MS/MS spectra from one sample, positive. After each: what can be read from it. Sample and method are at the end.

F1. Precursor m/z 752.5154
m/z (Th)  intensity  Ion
57.071  228  C4H9+
69.071  164  C5H9+
71.086  229  C5H11+
74.097  588
81.070  120  C6H9+
87.045  188  C4H7O2+
89.060  1000  C4H9O2+
93.070  104  C7H9+
95.086  143  C7H11+
105.070  89  C8H9+
107.086  121  C8H11+
109.102  116  C8H13+
119.086  80  C9H11+
121.065  261  C8H9O+
121.102  102
122.081  99
133.086  407
133.101  82
135.081  221  C9H11O+
135.117  83
145.101  74
147.081  187  C10H11O+
149.096  333  C10H13O+
159.117  77
163.112  76  C11H15O+
177.112  79  C8H17O4+
185.096  99  C13H13O+
277.216  130  C18H29O2+
Annotation: Tentative composition C38H74NO13+. This scan alone may not settle the call. Retention time: 9.2 min.

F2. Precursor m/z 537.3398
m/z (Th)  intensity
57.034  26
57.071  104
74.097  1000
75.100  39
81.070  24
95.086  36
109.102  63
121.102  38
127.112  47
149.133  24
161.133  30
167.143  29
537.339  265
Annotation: Tentative composition C28H50NaO8+. Another ion of the same compound would help confirm this. Much of the strong signal is not assigned to this ion. Retention time: 9.3 min.

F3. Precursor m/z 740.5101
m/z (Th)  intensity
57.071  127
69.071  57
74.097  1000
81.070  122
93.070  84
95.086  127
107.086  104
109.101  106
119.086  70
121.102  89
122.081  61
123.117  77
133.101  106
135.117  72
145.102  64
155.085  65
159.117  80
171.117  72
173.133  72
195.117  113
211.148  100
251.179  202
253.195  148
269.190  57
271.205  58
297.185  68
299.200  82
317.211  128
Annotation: Fragments with one fitting formula: 173.133 C13H17+, 171.117 C13H15+, 155.085 C12H11+, 122.081 C4H12NO3+, 119.086 C9H11+, 109.101 C8H13+, 107.086 C8H11+, 95.086 C7H11+, 93.070 C7H9+, 81.070 C6H9+. Formula candidates: C44H70NO8+ (score 0.44, explains 77%). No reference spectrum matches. Retention time: 9.3 min.

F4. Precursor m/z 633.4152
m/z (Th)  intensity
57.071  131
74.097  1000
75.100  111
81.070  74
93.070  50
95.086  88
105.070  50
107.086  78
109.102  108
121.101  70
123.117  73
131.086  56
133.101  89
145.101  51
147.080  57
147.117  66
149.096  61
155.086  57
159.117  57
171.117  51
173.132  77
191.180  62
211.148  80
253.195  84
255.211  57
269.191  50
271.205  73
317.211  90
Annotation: Tentative composition C40H57O6+. Much of the strong signal is not assigned to this ion. Retention time: 9.2 min.

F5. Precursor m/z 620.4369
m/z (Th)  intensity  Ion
57.071  341  C4H9+
71.086  536  C5H11+
74.097  59
81.071  46  C6H9+
87.045  145  C4H7O2+
89.060  1000  C4H9O2+
90.064  48
91.055  34
93.070  55  C7H9+
95.086  52  C7H11+
107.086  45  C8H11+
109.102  42  C8H13+
119.086  48  C9H11+
121.065  164  C8H9O+
121.101  47
133.086  444
134.090  35
135.081  43  C9H11O+
135.117  37
147.080  99  C10H11O+
149.096  65  C10H13O+
165.091  90  C10H13O2+
177.112  84  C8H17O4+
191.180  39
233.190  211  C16H25O+
234.194  40
277.216  212  C18H29O2+
278.220  49
Annotation: [M+NH4]+ of C32H58O10; a weak lead is CCCCCCCCc1ccc(OCCOCCOCCOCCOCCOCCOCCOCCOCCO)cc1 or something close to it. Retention time: 9.2 min.
Ranked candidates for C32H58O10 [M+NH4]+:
Igepal CA, CC(C)(C)CC(C)(C)c1ccc(OCCOCCOCCOCCOCCOCCOCCOCCOCCO)cc1 30%
CCCCCCCCc1ccc(OCCOCCOCCOCCOCCOCCOCCOCCOCCO)cc1 28%
other 42%

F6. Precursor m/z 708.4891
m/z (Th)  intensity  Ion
57.071  418  C4H9+
71.086  381  C5H11+
74.097  912
81.070  112  C6H9+
87.045  172  C4H7O2+
89.060  1000  C4H9O2+
93.070  91  C7H9+
95.086  148  C7H11+
107.086  123  C8H11+
109.101  97  C8H13+
119.086  82  C9H11+
121.065  193  C8H9O+
121.101  108
133.086  419
133.101  109
135.081  95  C9H11O+
136.062  167
147.080  158  C10H11O+
149.096  159  C10H13O+
187.112  86  C13H15O+
233.190  136  C16H25O+
277.217  127  C18H29O2+
357.204  144
359.223  79  C22H31O4+
373.200  133
375.214  155
389.191  100
391.207  89
Annotation: Ion formula C36H70NO12+; adduct and structure open. Class: Benzene and substituted derivatives. This scan alone may not settle the call. Retention time: 9.1 min.

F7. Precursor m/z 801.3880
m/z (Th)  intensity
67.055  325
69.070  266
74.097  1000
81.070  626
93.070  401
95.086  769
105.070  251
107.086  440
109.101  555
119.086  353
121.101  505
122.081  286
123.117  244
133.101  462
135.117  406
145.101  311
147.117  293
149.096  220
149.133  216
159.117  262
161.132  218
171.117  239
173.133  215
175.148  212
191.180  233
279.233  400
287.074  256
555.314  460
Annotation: Fragments with one fitting formula: 173.133 C13H17+, 171.117 C13H15+, 161.132 C12H17+, 149.133 C11H17+, 149.096 C10H13O+, 122.081 C4H12NO3+, 119.086 C9H11+, 109.101 C8H13+, 107.086 C8H11+, 105.070 C8H9+, 95.086 C7H11+, 93.070 C7H9+, 81.070 C6H9+, 69.070 C5H9+. Formula: undetermined. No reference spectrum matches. Retention time: 9.3 min.

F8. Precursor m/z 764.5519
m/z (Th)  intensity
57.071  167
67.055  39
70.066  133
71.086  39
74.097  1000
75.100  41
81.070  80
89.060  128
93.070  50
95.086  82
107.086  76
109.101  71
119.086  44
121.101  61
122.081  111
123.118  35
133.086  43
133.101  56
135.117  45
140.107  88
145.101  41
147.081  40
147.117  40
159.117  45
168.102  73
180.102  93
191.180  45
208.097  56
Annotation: Fragments with one fitting formula: 140.107 C8H14NO+, 122.081 C4H12NO3+, 109.101 C8H13+, 107.086 C8H11+, 95.086 C7H11+, 93.070 C7H9+, 89.060 C4H9O2+. Formula: undetermined. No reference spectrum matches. Retention time: 9.2 min.

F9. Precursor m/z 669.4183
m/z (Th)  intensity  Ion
74.097  1000
81.071  500  C6H9+
89.060  289  C4H9O2+
93.070  318  C7H9+
95.086  654  C7H11+
105.070  501  C8H9+
107.086  503  C8H11+
109.102  578  C8H13+
119.086  365  C9H11+
121.101  554
123.117  384
131.086  376  C10H11+
133.101  470
135.117  368
145.101  379
147.081  370  C10H11O+
147.117  383
149.097  280  C10H13O+
159.117  417
171.117  370  C13H15+
173.132  403  C13H17+
191.180  464  C14H23+
197.133  289  C15H17+
211.148  294  C16H19+
253.195  340  C19H25+
271.205  297
301.216  293  C20H29O2+
669.416  998  precursor
Annotation: Ion C34H62NaO11+, likely [M+Na]+ of C34H62O11; structure open. Another ion of the same compound would help confirm this. Retention time: 9.3 min.

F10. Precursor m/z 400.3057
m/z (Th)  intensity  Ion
57.071  426  C4H9+
69.070  166  C5H9+
71.086  586  C5H11+
74.097  194
81.070  237  C6H9+
89.060  639
93.070  214  C7H9+
95.086  212  C7H11+
107.086  184  C8H11+
109.102  176  C8H13+
119.086  176  C9H11+
121.065  724  C8H9O+
121.101  214
123.117  234
133.086  251
133.101  198
145.065  191  C10H9O+
147.080  362  C10H11O+
147.117  243
149.096  462  C10H13O+
159.117  178
161.132  167  C12H17+
165.091  343  C10H13O2+
175.112  1000  C12H15O+
187.112  418  C13H15O+
189.127  366  C13H17O+
271.154  325  C14H23O5+
285.221  349  C20H29O+
Annotation: [M+NH4]+ of C22H38O5; a weak lead is Triton X-45(n=4), CC(C)(C)CC(C)(C)c1ccc(OCCOCCOCCOCCO)cc1 or something close to it. Retention time: 9.3 min.
Ranked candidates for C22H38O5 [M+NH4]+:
Triton X-45(n=4), CC(C)(C)CC(C)(C)c1ccc(OCCOCCOCCOCCO)cc1 26%
other 74%

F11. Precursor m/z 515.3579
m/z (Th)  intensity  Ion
57.071  469  C4H9+
69.070  133  C5H9+
71.086  508  C5H11+
74.097  603
81.070  169  C6H9+
87.045  113  C4H7O2+
89.060  1000
91.055  94  C7H7+
93.070  181  C7H9+
95.086  236  C7H11+
105.070  133  C8H9+
107.086  137  C8H11+
109.102  151  C8H13+
119.086  137  C9H11+
121.065  408  C8H9O+
121.101  167
133.086  375
133.101  131
135.081  91  C9H11O+
145.102  112
147.080  181  C10H11O+
147.117  93
149.096  144  C10H13O+
161.133  96  C12H17+
165.091  165  C10H13O2+
173.133  106  C13H17+
175.149  97  C13H19+
233.190  181  C16H25O+
Annotation: Tentatively CC(C)(C)CC(C)(C)c1ccc(OCCOCCOCCOCCOCCOCCOCCO)cc1 (C28H50O8, [M+H]+). Class: Benzene and substituted derivatives. This scan alone may not settle the call. Retention time: 9.3 min.
Ranked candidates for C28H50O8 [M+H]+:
CC(C)(C)CC(C)(C)c1ccc(OCCOCCOCCOCCOCCOCCOCCO)cc1 64%
other 36%

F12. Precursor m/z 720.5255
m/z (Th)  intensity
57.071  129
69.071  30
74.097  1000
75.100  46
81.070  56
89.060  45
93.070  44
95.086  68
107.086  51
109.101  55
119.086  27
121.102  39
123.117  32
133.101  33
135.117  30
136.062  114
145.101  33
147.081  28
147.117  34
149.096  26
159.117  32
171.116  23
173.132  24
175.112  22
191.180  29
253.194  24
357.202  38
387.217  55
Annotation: Fragments with one fitting formula: 136.062 C5H6N5+, 109.101 C8H13+, 107.086 C8H11+, 95.086 C7H11+. Formula: undetermined. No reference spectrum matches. Retention time: 9.2 min.

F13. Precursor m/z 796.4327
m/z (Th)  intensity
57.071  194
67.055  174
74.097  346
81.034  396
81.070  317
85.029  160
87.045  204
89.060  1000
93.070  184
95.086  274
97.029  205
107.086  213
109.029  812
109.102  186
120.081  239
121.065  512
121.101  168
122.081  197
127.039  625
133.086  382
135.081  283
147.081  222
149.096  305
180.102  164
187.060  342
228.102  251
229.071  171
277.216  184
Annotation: Fragments with one fitting formula: 149.096 C10H13O+, 135.081 C9H11O+, 127.039 C6H7O3+, 122.081 C4H12NO3+, 121.065 C8H9O+, 120.081 C8H10N+, 109.102 C8H13+, 109.029 C6H5O2+, 107.086 C8H11+, 97.029 C5H5O2+, 95.086 C7H11+, 93.070 C7H9+, 89.060 C4H9O2+, 87.045 C4H7O2+, 85.029 C4H5O2+, 81.034 C5H5O+. Formula: undetermined. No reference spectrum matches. Retention time: 9.3 min.

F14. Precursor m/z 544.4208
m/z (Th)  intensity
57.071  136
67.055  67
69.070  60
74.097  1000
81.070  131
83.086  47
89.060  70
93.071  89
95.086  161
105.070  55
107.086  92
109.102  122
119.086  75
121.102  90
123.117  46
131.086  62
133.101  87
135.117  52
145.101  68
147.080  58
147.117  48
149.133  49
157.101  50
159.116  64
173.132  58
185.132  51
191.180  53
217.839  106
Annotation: Fragments with one fitting formula: 147.080 C10H11O+, 131.086 C10H11+, 119.086 C9H11+, 109.102 C8H13+, 107.086 C8H11+, 105.070 C8H9+, 95.086 C7H11+, 89.060 C4H9O2+, 81.070 C6H9+, 69.070 C5H9+, 67.055 C5H7+. Formula: undetermined. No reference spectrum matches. Retention time: 9.2 min.

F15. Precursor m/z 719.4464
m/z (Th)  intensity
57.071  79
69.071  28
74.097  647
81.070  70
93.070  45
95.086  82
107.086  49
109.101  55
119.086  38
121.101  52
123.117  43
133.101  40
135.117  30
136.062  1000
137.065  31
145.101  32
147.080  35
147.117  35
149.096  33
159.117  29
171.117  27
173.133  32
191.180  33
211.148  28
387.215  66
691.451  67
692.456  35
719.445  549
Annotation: Fragments with one fitting formula: 136.062 C5H6N5+, 109.101 C8H13+, 95.086 C7H11+, 81.070 C6H9+. Formula: undetermined. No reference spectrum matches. Retention time: 9.1 min.

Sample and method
Source given for the study: environmental samples
Instrument: Q Exactive HF
Preparation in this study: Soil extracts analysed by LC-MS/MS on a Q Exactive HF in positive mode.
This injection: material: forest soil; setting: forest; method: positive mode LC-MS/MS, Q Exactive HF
Dataset: Tuebingen Forest Soil Meta-Metabolome
Repository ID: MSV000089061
